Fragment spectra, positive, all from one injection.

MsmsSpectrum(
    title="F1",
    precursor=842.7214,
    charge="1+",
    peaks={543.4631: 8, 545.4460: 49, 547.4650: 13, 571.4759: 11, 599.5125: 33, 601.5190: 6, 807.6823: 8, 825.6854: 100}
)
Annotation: Composition C53H96NO6+; not identified further. RT = 26.2 min

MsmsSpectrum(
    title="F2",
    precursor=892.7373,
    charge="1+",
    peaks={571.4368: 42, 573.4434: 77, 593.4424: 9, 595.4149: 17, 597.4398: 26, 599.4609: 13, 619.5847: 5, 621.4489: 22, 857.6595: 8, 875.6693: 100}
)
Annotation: Best ion formula, uncertain: C57H98NO6+. This scan alone may not settle the call. RT = 26.3 min

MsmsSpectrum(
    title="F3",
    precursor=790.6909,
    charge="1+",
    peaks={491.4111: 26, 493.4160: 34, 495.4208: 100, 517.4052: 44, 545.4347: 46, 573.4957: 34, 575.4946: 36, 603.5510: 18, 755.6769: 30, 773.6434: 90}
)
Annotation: Composition C49H92NO6+; not identified further. Some main peaks are unassigned, so the spectrum may be mixed. RT = 26.3 min

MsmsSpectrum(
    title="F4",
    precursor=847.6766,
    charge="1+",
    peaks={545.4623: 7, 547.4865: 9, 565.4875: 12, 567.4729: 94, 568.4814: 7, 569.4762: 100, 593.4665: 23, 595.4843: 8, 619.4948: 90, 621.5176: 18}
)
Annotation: C53H92NaO6+; most likely C53H92O6 as [M+Na]+. No structure assigned. Likely class: Glycerolipids. This scan alone may not settle the call. RT = 26.3 min.
Fragment ions: 567.4729: C36H64NaO3+; 619.4948: C38H67O6+

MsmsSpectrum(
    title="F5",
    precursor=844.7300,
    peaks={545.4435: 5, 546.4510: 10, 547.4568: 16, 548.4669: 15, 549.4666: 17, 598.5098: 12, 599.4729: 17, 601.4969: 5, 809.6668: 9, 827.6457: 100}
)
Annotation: Composition C53H96NO6+; not identified further. What was isolated is the M+2 isotope of that ion. RT = 26.3 min

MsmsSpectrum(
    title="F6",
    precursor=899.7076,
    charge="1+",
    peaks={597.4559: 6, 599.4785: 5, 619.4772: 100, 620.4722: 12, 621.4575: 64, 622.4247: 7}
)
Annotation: Composition C57H96NaO6+; not identified further. Another ion of the same compound would help confirm this. RT = 26.4 min

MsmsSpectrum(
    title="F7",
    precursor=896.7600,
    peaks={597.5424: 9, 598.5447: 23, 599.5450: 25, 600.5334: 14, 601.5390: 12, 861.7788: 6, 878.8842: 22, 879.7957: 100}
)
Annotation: Best ion formula, uncertain: C57H100NO6+. What was isolated is the M+2 isotope of that ion. RT = 26.4 min

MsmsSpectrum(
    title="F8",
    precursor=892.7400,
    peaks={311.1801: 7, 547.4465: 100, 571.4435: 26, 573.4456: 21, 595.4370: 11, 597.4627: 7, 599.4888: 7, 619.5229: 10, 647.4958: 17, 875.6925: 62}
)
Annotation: Best ion formula, uncertain: C57H98NO6+. This scan alone may not settle the call. RT = 26.4 min

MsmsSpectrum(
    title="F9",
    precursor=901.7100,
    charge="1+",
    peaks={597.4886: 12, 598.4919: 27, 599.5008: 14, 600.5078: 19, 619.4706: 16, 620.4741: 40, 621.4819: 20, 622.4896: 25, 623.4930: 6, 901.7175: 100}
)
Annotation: Unassigned. RT = 26.4 min

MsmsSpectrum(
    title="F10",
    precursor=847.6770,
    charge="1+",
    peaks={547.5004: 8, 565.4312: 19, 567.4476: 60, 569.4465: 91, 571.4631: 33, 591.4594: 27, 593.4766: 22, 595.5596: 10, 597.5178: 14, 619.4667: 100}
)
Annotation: Composition C53H92NaO6+; not identified further. This scan alone may not settle the call. RT = 26.5 min

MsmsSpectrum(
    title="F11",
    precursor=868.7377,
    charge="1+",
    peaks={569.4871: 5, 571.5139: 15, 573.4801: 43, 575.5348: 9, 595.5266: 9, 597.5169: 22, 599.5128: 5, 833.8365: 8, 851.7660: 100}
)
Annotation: Composition C55H98NO6+; not identified further. Some main peaks are unassigned, so the spectrum may be mixed. RT = 26.5 min

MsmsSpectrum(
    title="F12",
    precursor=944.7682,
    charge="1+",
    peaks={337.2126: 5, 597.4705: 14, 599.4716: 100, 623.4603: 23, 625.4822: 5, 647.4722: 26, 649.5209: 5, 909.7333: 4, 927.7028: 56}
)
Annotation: Best ion formula, uncertain: C61H102NO6+. RT = 26.5 min

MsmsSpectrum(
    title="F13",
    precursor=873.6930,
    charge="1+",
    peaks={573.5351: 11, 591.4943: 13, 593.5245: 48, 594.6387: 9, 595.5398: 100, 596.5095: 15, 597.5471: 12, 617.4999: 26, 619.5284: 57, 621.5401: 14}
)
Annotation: Best ion formula, uncertain: C55H94NaO6+. RT = 26.5 min.
Fragment ions: 591.4943: C35H68NaO5+; 593.5245: C39H70NaO2+; 595.5398: C39H72NaO2+; 621.5401: C37H74NaO5+

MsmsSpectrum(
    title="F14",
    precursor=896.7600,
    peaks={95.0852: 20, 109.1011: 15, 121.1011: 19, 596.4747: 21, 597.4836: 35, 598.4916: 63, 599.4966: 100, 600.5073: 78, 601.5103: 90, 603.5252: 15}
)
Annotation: Best ion formula, uncertain: C57H100NO6+. What was isolated is the M+2 isotope of that ion. RT = 26.5 min

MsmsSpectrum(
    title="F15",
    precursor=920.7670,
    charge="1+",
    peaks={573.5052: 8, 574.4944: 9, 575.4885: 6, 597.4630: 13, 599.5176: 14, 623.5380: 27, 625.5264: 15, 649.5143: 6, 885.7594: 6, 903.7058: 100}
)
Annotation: Composition C59H102NO6+; not identified further. Some main peaks are unassigned, so the spectrum may be mixed. RT = 26.6 min

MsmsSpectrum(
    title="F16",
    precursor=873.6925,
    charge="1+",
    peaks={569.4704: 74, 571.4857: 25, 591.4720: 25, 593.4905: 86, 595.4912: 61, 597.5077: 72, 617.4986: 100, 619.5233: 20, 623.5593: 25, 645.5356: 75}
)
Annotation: Composition C55H94NaO6+; not identified further. Likely class: Glycerolipids. This scan alone may not settle the call. RT = 26.6 min.
Fragment ions: 569.4704: C39H62NaO+; 591.4720: C38H64NaO3+

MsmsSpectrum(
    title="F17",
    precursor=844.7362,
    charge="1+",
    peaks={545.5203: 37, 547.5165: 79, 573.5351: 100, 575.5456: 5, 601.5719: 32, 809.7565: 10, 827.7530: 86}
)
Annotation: Composition C53H98NO6+; not identified further. This scan alone may not settle the call. RT = 26.7 min

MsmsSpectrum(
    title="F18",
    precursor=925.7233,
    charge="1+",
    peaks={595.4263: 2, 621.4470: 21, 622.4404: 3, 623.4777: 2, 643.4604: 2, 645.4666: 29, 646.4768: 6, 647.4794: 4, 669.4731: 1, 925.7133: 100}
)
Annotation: Composition C59H98NaO6+; not identified further. This scan alone may not settle the call. RT = 26.7 min

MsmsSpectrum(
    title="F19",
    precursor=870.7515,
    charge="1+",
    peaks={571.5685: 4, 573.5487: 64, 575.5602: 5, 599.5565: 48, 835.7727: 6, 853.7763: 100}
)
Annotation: Best ion formula, uncertain: C55H100NO6+. This scan alone may not settle the call. RT = 26.7 min

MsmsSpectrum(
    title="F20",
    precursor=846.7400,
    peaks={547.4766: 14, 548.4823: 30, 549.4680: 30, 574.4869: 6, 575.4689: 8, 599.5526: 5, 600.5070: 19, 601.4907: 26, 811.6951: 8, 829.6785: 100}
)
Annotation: Best ion formula, uncertain: C53H98NO6+. What was isolated is the M+2 isotope of that ion. RT = 26.7 min

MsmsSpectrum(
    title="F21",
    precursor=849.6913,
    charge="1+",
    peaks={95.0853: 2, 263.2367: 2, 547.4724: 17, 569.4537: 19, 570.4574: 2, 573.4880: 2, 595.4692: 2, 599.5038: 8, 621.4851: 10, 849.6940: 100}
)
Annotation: Best ion formula, uncertain: C53H94NaO6+. RT = 26.7 min.
Fragment ions: 95.0853: C7H11+; 263.2367: C18H31O+; 547.4724: C35H63O4+; 573.4880: C37H65O4+; 599.5038: C39H67O4+; 621.4851: C39H66NaO4+; 849.6940: C53H94NaO6+ precursor

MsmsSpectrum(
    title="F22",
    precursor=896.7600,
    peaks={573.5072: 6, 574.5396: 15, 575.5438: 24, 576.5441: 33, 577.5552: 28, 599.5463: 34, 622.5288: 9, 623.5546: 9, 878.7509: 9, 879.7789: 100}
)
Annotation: Best ion formula, uncertain: C57H100NO6+. What was isolated is the M+2 isotope of that ion. RT = 26.8 min

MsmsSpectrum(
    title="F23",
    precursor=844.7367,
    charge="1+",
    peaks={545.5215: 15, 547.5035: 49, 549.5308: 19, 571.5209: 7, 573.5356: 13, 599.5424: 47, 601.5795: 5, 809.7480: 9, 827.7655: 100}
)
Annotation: Composition C53H98NO6+; not identified further. This scan alone may not settle the call. RT = 26.8 min

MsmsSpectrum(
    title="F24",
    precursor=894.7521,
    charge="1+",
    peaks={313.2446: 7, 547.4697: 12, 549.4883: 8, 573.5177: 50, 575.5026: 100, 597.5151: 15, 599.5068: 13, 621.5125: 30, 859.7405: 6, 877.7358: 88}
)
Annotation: Composition C57H100NO6+; not identified further. This scan alone may not settle the call. RT = 26.8 min

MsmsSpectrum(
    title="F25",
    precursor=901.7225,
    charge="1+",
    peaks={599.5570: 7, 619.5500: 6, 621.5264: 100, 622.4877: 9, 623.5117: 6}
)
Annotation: Best ion formula, uncertain: C57H98NaO6+. RT = 26.8 min.
Fragment ions: 599.5570: C44H71+; 621.5264: C42H69O3+

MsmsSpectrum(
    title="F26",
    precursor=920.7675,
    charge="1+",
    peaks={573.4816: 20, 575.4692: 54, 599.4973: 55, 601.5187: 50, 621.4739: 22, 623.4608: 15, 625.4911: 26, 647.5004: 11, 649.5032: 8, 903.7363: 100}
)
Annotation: Composition C59H102NO6+; not identified further. RT = 26.9 min

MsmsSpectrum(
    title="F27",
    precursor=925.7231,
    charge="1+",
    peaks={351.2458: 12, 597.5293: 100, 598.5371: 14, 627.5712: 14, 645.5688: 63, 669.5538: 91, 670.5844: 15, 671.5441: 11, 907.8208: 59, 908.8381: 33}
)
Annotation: Composition C59H98NaO6+; not identified further. This scan alone may not settle the call. RT = 26.9 min

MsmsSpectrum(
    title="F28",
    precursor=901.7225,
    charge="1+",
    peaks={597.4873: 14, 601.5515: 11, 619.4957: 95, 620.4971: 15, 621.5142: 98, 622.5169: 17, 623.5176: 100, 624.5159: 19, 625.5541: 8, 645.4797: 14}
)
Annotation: C57H98NaO6+; most likely C57H98O6 as [M+Na]+. No structure assigned. Likely class: Glycerolipids. This scan alone may not settle the call. RT = 27.0 min.
Fragment ions: 601.5515: C38H74NaO3+; 619.4957: C38H67O6+; 623.5176: C43H68NaO+

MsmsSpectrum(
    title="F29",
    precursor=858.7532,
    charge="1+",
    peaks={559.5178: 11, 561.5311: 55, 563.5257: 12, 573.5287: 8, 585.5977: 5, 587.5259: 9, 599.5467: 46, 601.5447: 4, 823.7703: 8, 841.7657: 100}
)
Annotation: Best ion formula, uncertain: C54H100NO6+. RT = 27.0 min

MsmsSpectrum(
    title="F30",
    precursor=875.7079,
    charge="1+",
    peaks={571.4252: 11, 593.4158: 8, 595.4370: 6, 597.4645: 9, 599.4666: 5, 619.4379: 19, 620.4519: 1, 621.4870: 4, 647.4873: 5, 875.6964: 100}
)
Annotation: Best ion formula, uncertain: C55H96NaO6+. This scan alone may not settle the call. RT = 27.1 min

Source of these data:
Source: Homo sapiens
Instrument: LTQ Velos ETD
Method: LC-MS/MS lipidomics, positive mode
Material: blood plasma
Clinical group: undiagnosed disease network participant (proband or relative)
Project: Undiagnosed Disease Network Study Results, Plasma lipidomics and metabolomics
